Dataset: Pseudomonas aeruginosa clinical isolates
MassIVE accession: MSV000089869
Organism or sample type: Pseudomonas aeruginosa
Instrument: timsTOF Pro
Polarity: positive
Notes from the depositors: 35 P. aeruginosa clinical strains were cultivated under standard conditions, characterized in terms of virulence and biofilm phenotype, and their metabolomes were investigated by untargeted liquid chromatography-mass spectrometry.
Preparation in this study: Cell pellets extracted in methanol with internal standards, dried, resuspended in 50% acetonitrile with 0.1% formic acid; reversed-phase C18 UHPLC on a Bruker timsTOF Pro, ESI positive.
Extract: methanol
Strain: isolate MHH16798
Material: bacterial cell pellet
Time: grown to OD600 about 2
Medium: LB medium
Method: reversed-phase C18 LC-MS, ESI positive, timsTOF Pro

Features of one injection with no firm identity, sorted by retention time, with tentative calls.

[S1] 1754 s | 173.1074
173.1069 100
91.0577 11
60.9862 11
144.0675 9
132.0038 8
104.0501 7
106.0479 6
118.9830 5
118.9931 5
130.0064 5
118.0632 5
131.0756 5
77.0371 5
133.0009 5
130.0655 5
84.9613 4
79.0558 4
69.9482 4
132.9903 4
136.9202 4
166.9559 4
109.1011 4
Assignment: The ion is C11H13N2+. A better scan would help confirm this.

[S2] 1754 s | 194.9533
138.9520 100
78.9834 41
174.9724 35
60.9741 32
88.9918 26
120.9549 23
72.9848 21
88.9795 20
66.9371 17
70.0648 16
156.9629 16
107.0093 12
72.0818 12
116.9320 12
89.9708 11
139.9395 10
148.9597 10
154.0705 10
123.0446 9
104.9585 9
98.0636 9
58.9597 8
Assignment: Reads as inorganic or metal-containing ion. Confidence 0.65.

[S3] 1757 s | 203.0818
185.0715 100 C11H9N2O+
203.0814 57 precursor
77.0379 10 C6H5+
84.9599 9
186.0719 8
130.0390 7
184.0652 7
157.0762 6 C10H9N2+
116.9765 6
89.0384 5 C7H5+
130.0682 5
129.0445 5 C8H5N2+
106.0656 4 C7H8N+
Assignment: [M+H]+ of C11H10N2O2; best candidate, uncertain: Vasicinone, O=c1c2ccccc2nc2n1CCC2O. Confidence 0.58.
Candidates for C11H10N2O2 [M+H]+, with the chance of each: Vasicinone, O=c1c2ccccc2nc2n1CCC2O, p=0.58 | not listed, p=0.42

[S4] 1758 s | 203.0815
185.0711 100 C11H9N2O+
203.0822 38 precursor
186.0733 15
130.0662 8
84.9615 6
157.0763 4 C10H9N2+
82.0284 4 C4H4NO+
162.9738 4
Assignment: [M+H]+ of C11H10N2O2; best candidate, uncertain: Vasicinone, O=c1c2ccccc2nc2n1CCC2O. A better scan would help confirm this. Confidence 0.54.
Candidates for C11H10N2O2 [M+H]+, with the chance of each: Vasicinone, O=c1c2ccccc2nc2n1CCC2O, p=0.54 | not listed, p=0.46

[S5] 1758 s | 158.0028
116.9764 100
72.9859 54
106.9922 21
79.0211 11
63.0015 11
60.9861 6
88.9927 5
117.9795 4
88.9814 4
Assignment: Reads as inorganic or metal-containing ion. Confidence 0.80.

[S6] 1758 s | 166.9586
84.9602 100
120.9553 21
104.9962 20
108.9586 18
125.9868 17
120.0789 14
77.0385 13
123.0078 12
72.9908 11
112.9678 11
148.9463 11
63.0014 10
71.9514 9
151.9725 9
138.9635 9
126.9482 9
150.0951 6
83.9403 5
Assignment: Reads as inorganic or metal-containing ion. Confidence 0.65.

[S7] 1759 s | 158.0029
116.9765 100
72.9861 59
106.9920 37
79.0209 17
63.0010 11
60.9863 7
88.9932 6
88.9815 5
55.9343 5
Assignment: Reads as inorganic or metal-containing ion. Confidence 0.80.

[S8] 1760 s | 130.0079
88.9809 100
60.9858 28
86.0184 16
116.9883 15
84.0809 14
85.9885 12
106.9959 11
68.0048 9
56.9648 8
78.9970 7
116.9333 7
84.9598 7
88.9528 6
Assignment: Losses from the precursor: CO2 to 86.0184.

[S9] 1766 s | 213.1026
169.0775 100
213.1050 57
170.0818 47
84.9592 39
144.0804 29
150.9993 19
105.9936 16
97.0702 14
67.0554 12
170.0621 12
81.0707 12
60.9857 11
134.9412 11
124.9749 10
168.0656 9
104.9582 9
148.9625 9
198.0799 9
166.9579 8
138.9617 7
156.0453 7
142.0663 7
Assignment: Fragments with one fitting formula: 144.0804 C10H10N+.

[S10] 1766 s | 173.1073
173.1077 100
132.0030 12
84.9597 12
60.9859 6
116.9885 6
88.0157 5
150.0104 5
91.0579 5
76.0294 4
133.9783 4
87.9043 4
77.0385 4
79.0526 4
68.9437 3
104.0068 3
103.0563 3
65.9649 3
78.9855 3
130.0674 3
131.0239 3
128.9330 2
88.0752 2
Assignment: The ion is C11H13N2+. A better scan would help confirm this.

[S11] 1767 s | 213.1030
213.1032 100 precursor
169.0755 65 C11H9N2+
198.0785 41 C12H10N2O+•
170.0840 37 C11H10N2+•
171.0884 20
69.0696 14 C5H9+
145.0650 13 C10H9O+
144.0829 12
118.0647 12 C8H8N+
168.9763 12
199.0807 11
128.0681 11
97.9573 11
89.0367 10
125.9855 10
142.9622 10
111.0111 10
59.0298 9
84.9599 8
60.9851 7
115.0536 7 C9H7+
128.0490 6 C9H6N+
Assignment: [M+H]+ of C13H12N2O, probably Harmine, COc1ccc2c(c1)[nH]c1c(C)nccc12. A better scan would help confirm this. Confidence 0.74.
Candidates for C13H12N2O [M+H]+, with the chance of each: Harmine, COc1ccc2c(c1)[nH]c1c(C)nccc12, p=0.74 | not listed, p=0.26

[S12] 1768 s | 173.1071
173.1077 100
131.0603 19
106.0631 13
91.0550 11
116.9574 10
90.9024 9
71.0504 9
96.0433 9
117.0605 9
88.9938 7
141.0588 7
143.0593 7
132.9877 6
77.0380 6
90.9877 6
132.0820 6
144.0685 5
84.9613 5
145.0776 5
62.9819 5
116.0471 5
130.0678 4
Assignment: Tentative composition C11H13N2+.

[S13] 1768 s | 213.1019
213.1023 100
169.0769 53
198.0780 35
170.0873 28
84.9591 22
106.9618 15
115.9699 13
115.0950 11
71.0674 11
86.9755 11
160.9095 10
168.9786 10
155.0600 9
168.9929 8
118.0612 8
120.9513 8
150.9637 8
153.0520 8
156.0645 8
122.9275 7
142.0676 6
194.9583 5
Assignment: Ion C13H13N2O+, likely [M+H]+ of C13H12N2O; structure open.

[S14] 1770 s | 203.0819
185.0708 100 C11H9N2O+
203.0815 45 precursor
186.0739 17
130.0654 11 C9H8N+
84.9592 10
166.9595 9
157.0758 8 C10H9N2+
67.0423 7
162.9739 7
82.0283 7 C4H4NO+
105.0474 6
65.0390 5 C5H5+
77.0372 4
184.0635 4
Assignment: Ion C11H11N2O2+, likely [M+H]+ of C11H10N2O2; structure open. A better scan would help confirm this. Confidence 0.93.
Candidates for C11H10N2O2 [M+H]+, with the chance of each: Vasicinone, O=c1c2ccccc2nc2n1CCC2O, p=0.23 | not listed, p=0.77

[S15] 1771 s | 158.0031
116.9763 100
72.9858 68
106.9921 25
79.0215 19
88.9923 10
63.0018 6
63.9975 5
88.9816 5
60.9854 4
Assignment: Reads as inorganic or metal-containing ion. Confidence 0.80.

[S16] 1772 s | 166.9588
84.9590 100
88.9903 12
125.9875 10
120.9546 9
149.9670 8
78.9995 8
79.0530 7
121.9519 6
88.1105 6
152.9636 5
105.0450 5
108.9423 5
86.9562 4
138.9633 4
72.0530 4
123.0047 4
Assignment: Reads as inorganic or metal-containing ion. Confidence 0.80.

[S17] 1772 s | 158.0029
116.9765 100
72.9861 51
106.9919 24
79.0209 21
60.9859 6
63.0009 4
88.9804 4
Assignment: Reads as inorganic or metal-containing ion. Confidence 0.80.

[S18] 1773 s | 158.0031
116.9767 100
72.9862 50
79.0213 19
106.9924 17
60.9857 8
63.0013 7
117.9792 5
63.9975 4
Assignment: Reads as inorganic or metal-containing ion. Confidence 0.80.

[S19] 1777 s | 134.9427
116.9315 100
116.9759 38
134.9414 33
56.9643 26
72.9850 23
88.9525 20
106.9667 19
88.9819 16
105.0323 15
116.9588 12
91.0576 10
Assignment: Reads as inorganic or metal-containing ion. Confidence 0.65.

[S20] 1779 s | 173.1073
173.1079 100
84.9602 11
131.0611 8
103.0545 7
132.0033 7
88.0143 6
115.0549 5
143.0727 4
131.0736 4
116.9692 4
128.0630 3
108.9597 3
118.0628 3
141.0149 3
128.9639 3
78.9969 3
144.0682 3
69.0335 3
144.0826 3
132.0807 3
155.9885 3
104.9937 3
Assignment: Tentative composition C11H13N2+.

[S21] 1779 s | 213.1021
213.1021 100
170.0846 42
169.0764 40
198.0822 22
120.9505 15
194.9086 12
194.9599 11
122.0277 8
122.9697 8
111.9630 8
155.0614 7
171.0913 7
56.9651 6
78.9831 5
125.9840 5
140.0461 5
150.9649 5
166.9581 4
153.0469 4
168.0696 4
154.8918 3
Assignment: Ion C13H13N2O+, likely [M+H]+ of C13H12N2O; structure open.

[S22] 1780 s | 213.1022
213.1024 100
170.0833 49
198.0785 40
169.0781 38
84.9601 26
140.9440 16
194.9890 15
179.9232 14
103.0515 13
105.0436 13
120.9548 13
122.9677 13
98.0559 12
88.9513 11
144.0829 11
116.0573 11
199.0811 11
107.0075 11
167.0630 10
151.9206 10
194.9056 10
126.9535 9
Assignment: [M+H]+ of C13H12N2O; a weak lead is Harmine, COc1ccc2c(c1)[nH]c1c(C)nccc12 or something close to it. Much of the strong signal is not assigned to this ion.
